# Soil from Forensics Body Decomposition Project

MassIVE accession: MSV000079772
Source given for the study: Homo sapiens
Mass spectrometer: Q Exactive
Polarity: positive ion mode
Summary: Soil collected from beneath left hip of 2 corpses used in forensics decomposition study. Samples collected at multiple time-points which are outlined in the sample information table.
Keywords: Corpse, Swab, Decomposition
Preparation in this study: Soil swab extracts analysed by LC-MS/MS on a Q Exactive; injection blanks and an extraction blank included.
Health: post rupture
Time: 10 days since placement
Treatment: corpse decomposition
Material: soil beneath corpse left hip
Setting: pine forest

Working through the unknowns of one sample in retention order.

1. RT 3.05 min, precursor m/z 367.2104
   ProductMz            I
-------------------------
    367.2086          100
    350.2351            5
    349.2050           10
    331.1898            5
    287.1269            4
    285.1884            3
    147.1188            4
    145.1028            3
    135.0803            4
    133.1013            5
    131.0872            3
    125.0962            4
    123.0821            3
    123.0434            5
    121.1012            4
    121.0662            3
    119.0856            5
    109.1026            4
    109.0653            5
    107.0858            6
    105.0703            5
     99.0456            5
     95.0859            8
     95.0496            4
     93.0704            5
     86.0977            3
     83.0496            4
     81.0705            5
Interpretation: Neutral losses: 2 H2O to 331.1898. By mass alone: 119.0856 C9H11+, 107.0858 C8H11+, 105.0703 C8H9+, 95.0859 C7H11+, 93.0704 C7H9+, 81.0705 C6H9+. Formula: undetermined. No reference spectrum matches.

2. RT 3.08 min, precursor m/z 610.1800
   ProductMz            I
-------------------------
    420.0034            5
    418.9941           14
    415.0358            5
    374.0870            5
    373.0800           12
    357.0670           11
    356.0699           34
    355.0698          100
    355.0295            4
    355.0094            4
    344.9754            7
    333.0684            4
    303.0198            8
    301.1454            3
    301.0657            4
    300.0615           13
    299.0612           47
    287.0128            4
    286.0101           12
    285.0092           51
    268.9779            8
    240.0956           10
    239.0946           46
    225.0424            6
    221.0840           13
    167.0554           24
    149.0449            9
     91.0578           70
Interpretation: Reads as siloxane background ion. Estimated probability 0.95.

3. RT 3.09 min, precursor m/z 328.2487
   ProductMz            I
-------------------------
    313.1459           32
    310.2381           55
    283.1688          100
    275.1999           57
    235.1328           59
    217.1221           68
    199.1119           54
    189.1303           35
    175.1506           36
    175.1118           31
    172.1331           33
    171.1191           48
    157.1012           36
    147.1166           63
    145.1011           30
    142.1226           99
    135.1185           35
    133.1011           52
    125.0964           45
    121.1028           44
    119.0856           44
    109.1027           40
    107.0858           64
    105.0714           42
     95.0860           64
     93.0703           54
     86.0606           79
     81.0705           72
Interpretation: Neutral losses: H2O to 310.2381. By mass alone: 119.0856 C9H11+, 107.0858 C8H11+, 95.0860 C7H11+, 93.0703 C7H9+, 86.0606 C4H8NO+, 81.0705 C6H9+. Formula: undetermined. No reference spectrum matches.

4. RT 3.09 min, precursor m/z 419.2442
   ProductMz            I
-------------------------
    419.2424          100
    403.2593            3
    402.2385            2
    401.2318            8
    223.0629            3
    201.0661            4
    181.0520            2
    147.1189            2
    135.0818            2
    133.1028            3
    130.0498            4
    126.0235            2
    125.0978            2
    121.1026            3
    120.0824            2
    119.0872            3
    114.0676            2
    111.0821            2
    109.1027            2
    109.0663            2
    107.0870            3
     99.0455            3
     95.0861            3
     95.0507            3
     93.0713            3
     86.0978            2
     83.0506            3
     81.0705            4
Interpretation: By mass alone: 130.0498 C5H8NO3+, 95.0861 C7H11+, 81.0705 C6H9+. Formula: undetermined. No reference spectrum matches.

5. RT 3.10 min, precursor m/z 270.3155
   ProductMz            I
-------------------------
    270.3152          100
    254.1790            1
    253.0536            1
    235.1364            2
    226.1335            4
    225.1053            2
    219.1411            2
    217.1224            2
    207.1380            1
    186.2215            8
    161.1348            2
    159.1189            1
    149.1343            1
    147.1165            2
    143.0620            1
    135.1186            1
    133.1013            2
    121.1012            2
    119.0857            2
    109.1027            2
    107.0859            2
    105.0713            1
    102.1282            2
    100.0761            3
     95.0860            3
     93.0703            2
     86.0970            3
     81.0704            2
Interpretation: Ion formula probably C18H40N+.

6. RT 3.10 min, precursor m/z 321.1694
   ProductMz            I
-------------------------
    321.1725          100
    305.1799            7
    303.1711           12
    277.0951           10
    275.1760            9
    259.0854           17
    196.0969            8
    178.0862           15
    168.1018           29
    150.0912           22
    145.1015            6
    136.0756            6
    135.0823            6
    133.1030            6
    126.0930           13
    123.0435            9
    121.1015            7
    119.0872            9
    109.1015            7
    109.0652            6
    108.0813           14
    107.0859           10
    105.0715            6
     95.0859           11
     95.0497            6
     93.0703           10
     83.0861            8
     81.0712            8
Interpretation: Ion formula probably C18H25O5+. This scan alone may not settle the call.

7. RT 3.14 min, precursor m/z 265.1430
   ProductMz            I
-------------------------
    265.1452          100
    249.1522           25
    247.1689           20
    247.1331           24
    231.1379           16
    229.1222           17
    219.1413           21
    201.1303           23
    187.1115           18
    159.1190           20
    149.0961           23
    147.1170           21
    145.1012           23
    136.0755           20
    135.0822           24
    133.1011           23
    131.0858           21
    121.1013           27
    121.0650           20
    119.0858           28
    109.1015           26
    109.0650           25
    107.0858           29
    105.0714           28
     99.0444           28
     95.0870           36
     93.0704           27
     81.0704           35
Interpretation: The ion is C15H21O4+. Estimated probability 1.00.
Assigned peaks: m/z 81.0704 C6H9+; m/z 93.0704 C7H9+; m/z 99.0444 C5H7O2+; m/z 107.0858 C8H11+; m/z 109.0650 C7H9O+; m/z 109.1015 C8H13+; m/z 119.0858 C9H11+; m/z 121.0650 C8H9O+; m/z 131.0858 C10H11+; m/z 149.0961 C10H13O+; m/z 187.1115 C13H15O+ (C2H6O3 lost); m/z 229.1222 C15H17O2+ (2 H2O lost); m/z 247.1331 C15H19O3+ (H2O lost); m/z 265.1452 C15H21O4+ precursor

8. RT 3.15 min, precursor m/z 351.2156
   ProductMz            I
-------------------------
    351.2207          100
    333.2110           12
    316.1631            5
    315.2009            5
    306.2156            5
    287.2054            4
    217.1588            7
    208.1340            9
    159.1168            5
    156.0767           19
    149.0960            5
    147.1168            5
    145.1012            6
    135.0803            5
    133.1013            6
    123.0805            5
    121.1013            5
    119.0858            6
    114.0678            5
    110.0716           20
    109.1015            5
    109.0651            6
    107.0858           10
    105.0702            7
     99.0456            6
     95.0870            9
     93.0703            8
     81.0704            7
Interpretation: By mass alone: 156.0767 C6H10N3O2+, 119.0858 C9H11+, 109.1015 C8H13+, 107.0858 C8H11+, 105.0702 C8H9+, 93.0703 C7H9+, 81.0704 C6H9+. Formula: undetermined. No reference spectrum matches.

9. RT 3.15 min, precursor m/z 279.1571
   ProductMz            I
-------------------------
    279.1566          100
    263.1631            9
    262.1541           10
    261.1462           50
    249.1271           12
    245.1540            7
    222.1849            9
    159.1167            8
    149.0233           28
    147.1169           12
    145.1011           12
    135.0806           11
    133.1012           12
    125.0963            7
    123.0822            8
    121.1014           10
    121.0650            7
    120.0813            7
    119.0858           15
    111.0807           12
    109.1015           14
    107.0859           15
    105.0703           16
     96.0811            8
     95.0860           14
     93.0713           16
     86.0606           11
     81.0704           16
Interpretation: Neutral losses: H2O to 261.1462. By mass alone: 120.0813 C8H10N+, 109.1015 C8H13+, 107.0859 C8H11+, 96.0811 C6H10N+, 95.0860 C7H11+, 86.0606 C4H8NO+, 81.0704 C6H9+. Formula: undetermined. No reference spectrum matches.

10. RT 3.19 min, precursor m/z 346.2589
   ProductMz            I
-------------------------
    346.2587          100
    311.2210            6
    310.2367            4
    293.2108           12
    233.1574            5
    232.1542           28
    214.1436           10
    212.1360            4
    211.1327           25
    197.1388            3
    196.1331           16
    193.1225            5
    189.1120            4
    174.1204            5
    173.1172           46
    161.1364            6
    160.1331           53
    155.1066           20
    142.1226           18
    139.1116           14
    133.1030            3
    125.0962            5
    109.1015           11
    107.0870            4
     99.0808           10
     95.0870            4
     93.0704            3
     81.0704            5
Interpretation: Likely formula C18H35NO5 ([M+H]+, ion C18H36NO5+). Estimated probability 0.87.
Assigned peaks: m/z 81.0704 C6H9+; m/z 93.0704 C7H9+; m/z 99.0808 C6H11O+; m/z 109.1015 C8H13+; m/z 125.0962 C8H13O+; m/z 139.1116 C9H15O+; m/z 142.1226 C8H16NO+; m/z 155.1066 C9H15O2+; m/z 160.1331 C8H18NO2+; m/z 173.1172 C9H17O3+; m/z 189.1120 C9H17O4+; m/z 214.1436 C11H20NO3+; m/z 232.1542 C11H22NO4+; m/z 293.2108 C18H29O3+ (2 H2O + NH3 lost); m/z 310.2367 C18H32NO3+ (2 H2O lost); m/z 311.2210 C18H31O4+ (H2O + NH3 lost); m/z 346.2587 C18H36NO5+ precursor

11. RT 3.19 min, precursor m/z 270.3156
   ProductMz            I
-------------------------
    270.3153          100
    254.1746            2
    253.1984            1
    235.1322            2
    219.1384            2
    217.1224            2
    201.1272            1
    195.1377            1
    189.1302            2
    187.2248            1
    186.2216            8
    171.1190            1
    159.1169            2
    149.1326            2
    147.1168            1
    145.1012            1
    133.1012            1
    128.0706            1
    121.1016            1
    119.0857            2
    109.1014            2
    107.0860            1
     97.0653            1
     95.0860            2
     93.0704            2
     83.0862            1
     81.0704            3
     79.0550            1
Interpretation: Ion formula probably C18H40N+.

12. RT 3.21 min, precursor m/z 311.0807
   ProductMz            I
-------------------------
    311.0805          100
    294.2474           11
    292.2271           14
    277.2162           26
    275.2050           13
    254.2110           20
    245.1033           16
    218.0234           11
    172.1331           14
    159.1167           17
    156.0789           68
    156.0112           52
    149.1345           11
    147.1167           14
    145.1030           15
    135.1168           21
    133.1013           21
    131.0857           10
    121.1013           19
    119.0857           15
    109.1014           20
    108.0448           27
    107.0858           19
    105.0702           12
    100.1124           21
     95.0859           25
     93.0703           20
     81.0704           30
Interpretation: [M+H]+ of C12H14N4O4S; best candidate, uncertain: Sulfadimethoxine, COc1cc(NS(=O)(=O)c2ccc(N)cc2)nc(OC)n1. Estimated probability 0.56.
Assigned peaks: m/z 81.0704 C6H9+; m/z 93.0703 C7H9+; m/z 95.0859 C7H11+; m/z 105.0702 C8H9+; m/z 107.0858 C8H11+; m/z 108.0448 C6H6NO+; m/z 109.1014 C8H13+; m/z 119.0857 C9H11+; m/z 131.0857 C10H11+; m/z 156.0112 C6H6NO2S+; m/z 218.0234 C6H8N3O4S+ (C6H7N lost); m/z 245.1033 C12H13N4O2+ (H2O2S lost); m/z 311.0805 C12H15N4O4S+ precursor
Possible structures for C12H14N4O4S [M+H]+ (probability): Sulfadimethoxine, COc1cc(NS(=O)(=O)c2ccc(N)cc2)nc(OC)n1, p=56%; Sulfadoxine, COc1ncnc(NS(=O)(=O)c2ccc(N)cc2)c1OC, p=23%; sulphamoprine, COc1cc(OC)nc(NS(=O)(=O)c2ccc(N)cc2)n1, p=3%; something else, p=18%

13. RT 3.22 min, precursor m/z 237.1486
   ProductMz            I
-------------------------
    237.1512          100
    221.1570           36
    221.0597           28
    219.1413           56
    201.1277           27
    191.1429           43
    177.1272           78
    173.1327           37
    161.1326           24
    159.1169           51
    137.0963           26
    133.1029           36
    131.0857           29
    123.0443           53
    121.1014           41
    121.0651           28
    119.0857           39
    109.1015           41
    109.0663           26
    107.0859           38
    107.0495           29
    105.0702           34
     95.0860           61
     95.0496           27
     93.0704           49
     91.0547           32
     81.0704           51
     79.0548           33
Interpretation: Neutral losses: 2 H2O to 201.1277, CH2O2 to 191.1429, C2H4O2 to 177.1272, CH2O2 + H2O to 173.1327. By mass alone: 173.1327 C13H17+, 161.1326 C12H17+, 131.0857 C10H11+, 119.0857 C9H11+, 109.1015 C8H13+, 107.0859 C8H11+, 105.0702 C8H9+, 95.0860 C7H11+, 93.0704 C7H9+, 91.0547 C7H7+, 81.0704 C6H9+, 79.0548 C6H7+. Commonly read as 91.0547 (benzyl or tropylium), though other structures fit. Formula: undetermined. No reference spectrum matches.

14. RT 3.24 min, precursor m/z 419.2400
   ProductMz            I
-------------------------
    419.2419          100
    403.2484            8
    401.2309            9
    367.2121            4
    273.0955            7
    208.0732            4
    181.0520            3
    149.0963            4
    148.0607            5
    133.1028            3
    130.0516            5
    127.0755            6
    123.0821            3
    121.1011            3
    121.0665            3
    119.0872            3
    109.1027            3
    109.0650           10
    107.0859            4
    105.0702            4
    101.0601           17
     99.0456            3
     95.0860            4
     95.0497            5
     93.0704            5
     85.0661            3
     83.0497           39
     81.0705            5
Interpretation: Neutral losses: H2O to 401.2309. By mass alone: 107.0859 C8H11+, 105.0702 C8H9+, 95.0860 C7H11+, 93.0704 C7H9+, 83.0497 C5H7O+, 81.0705 C6H9+. Ranked ion formulas (unconfirmed): C19H35N2O8+ (83% of fragment height). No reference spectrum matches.

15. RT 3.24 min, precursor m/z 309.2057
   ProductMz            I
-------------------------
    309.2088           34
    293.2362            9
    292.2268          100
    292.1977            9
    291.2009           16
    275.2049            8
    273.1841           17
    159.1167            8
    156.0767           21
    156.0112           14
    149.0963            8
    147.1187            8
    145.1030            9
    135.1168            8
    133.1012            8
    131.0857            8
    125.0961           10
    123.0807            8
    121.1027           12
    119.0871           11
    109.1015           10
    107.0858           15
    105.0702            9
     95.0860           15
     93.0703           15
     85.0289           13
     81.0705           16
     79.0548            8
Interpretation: Ion formula probably C18H29O4+.
